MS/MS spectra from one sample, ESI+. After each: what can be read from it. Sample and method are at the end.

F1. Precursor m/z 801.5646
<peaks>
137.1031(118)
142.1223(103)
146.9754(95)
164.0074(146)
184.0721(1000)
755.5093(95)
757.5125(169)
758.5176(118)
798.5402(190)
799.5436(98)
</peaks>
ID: Tentative composition C47H79NO7P+. What was isolated is the M+1 isotope of that ion. Confidence 0.57. Eluted at 786 s.

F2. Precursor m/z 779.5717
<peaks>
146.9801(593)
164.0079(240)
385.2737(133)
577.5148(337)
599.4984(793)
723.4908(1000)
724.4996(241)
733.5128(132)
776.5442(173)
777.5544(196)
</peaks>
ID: Tentative composition C45H81NO7P+. What was isolated is the M+1 isotope of that ion. Eluted at 787 s.

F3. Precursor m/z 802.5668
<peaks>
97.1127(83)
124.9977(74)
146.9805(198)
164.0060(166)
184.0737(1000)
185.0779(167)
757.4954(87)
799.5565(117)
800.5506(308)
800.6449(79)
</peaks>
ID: Tentative composition C47H81NO7P+. Eluted at 787 s.

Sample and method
Organism or sample type: Homo sapiens
Instrument: maXis
Clinical group: cystic fibrosis
Extract: ethyl acetate and methanol
Material: sputum
Method: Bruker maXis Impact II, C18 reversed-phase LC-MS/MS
Data set: Longitudinal CF Sputum Samples
Keywords: Cystic Fibrosis
